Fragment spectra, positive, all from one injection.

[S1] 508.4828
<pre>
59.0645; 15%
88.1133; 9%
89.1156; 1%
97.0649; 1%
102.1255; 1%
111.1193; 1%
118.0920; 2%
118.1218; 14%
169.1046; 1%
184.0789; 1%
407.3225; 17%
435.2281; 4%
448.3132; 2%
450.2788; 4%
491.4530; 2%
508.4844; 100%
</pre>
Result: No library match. No confident formula. Fragments with one fitting formula: 118.1218 C6H16NO+, 88.1133 C5H14N+. Retention 5.1 min.

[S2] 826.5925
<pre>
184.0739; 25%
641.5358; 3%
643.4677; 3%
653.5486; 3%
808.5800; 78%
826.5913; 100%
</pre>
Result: Ion formula probably C46H85NO9P+. This scan alone may not settle the call. Retention 5.2 min.

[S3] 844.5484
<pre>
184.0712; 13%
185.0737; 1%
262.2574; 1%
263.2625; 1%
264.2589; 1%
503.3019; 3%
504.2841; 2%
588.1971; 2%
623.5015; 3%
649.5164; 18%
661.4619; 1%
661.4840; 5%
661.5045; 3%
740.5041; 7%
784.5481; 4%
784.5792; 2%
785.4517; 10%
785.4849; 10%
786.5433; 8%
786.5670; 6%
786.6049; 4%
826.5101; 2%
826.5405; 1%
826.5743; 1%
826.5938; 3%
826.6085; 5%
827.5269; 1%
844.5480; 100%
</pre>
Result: Likely the lipid PC 38:6;O (C46H80NO9P, [M+Na]+). This ion alone may not settle the call. Retention 5.3 min.
Annotated peaks: 504.2841 C26H44NNaO5P+; 826.5405 C46H78NNaO8P+ (H2O lost); 844.5480 precursor

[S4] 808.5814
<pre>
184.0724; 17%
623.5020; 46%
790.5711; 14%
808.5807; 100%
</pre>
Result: Ion formula probably C46H83NO8P+. This ion alone may not settle the call. Retention 5.3 min.
Annotated peaks: 184.0724 C5H15NO4P+; 790.5711 C46H81NO7P+ (H2O lost); 808.5807 precursor

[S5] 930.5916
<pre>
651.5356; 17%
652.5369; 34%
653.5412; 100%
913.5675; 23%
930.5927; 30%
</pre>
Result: Ion formula probably C49H87NO13P+. What was isolated is the M+2 isotope of that ion. Retention 5.6 min.

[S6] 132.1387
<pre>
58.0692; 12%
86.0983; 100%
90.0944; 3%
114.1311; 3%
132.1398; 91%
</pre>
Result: Ion formula probably C7H18NO+. This scan alone may not settle the call. Much of the strong signal is not assigned to this ion. Retention 5.6 min.

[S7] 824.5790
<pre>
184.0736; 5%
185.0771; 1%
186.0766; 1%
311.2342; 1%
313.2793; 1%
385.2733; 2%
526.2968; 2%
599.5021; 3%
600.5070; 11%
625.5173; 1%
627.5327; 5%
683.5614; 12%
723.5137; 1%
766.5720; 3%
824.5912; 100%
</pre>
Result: Ion formula probably C46H83NO9P+. The call may need more than this one scan. Retention 6.4 min.
Annotated peaks: 184.0736 C5H15NO4P+; 311.2342 C15H36O4P+; 526.2968 C27H45NO7P+; 599.5021 C39H67O4+; 627.5327 C41H71O4+; 683.5614 C44H75O5+; 723.5137 C45H72O5P+; 766.5720 C44H81NO7P+ (C2H2O2 lost)

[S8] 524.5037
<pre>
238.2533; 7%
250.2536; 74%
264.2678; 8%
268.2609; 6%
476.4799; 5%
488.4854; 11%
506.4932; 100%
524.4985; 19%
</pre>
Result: A weak lead: Cer 33:1;O2, C33H65NO3, [M+H]+. Retention 6.5 min.
Annotated peaks: 238.2533 C16H32N+; 250.2536 C17H32N+; 264.2678 C18H34N+; 476.4799 C32H62NO+ (CH4O2 lost); 488.4854 C33H62NO+ (2 H2O lost); 506.4932 C33H64NO2+ (H2O lost); 524.4985 precursor

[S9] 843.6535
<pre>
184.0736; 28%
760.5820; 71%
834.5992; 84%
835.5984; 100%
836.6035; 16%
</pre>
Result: Ion formula probably C45H93N2NaO8P+. This ion alone may not settle the call. Much of the strong signal is not assigned to this ion. Retention 6.8 min.

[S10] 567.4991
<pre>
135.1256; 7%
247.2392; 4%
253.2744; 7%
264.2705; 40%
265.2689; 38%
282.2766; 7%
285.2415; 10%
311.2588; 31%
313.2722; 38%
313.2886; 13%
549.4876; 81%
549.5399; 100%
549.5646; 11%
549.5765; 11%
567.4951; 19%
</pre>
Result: The ion is C35H67O5+. Much of the strong signal is not assigned to this ion. Retention 7.4 min.

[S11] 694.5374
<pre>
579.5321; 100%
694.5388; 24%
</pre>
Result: Ion formula probably C37H77NO8P+. The call may need more than this one scan. Retention 7.6 min.

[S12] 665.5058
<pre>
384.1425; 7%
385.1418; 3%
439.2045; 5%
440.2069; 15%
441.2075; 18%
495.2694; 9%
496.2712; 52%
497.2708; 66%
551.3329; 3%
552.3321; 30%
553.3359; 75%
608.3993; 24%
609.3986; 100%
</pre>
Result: The ion is C41H70NaO5+. This ion alone may not settle the call. Retention 7.6 min.

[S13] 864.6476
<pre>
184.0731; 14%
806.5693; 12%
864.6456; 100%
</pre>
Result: Ion formula probably C50H91NO8P+. Retention 7.7 min.
Annotated peaks: 184.0731 C5H15NO4P+; 806.5693 C46H81NO8P+ (C4H10 lost); 864.6456 precursor

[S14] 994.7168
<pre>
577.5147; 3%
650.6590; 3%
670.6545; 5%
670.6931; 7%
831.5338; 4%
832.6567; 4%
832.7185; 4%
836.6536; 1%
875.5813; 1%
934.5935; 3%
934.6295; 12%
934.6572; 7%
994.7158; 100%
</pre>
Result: Ion formula probably C54H101NNaO13+. This ion alone may not settle the call. Retention 7.8 min.
Annotated peaks: 577.5147 C35H70NaO4+; 670.6545 C45H84NO2+; 934.6572 C51H93NNaO12+ (C3H8O lost); 994.7158 precursor

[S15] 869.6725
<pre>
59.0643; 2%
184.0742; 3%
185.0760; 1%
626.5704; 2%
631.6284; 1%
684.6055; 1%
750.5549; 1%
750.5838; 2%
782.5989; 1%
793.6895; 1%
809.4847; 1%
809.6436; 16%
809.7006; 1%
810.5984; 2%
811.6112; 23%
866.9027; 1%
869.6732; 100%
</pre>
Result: C49H94N2O8P+; most likely C49H90NO8P as [M+NH4]+. No structure assigned. Retention 7.9 min.
Annotated peaks: 184.0742 C5H15NO4P+; 626.5704 C38H76NO5+; 809.6436 C48H90O7P+ (CH4N2O lost); 810.5984 C46H85NO8P+ (C3H9N lost); 811.6112 C46H86NO8P+•; 869.6732 precursor

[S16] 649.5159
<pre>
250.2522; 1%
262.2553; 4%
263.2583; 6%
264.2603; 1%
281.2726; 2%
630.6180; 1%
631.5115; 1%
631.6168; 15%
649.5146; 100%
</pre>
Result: The ion is C41H70NaO4+. This ion alone may not settle the call. Retention 8.0 min.

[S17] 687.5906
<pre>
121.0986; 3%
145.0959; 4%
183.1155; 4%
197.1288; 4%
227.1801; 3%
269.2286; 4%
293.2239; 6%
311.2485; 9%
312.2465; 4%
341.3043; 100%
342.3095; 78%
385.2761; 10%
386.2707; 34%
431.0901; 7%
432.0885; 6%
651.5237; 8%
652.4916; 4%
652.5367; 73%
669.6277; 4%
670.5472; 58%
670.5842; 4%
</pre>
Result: Ion formula probably C42H80NaO5+. This ion alone may not settle the call. Retention 8.0 min.

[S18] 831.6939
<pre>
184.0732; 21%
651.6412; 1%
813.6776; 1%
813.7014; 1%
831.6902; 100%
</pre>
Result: C47H96N2O7P+; most likely C47H95N2O7P as [M+H]+. No structure assigned. Retention 8.3 min.
Annotated peaks: 184.0732 C5H15NO4P+; 831.6902 precursor

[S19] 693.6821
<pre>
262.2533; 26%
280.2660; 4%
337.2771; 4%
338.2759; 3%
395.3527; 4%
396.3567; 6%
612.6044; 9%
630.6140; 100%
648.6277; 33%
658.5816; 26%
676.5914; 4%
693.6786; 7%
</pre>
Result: Reads as inorganic or metal-containing ion. Retention 8.6 min.

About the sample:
Run type: pooled QC
Study: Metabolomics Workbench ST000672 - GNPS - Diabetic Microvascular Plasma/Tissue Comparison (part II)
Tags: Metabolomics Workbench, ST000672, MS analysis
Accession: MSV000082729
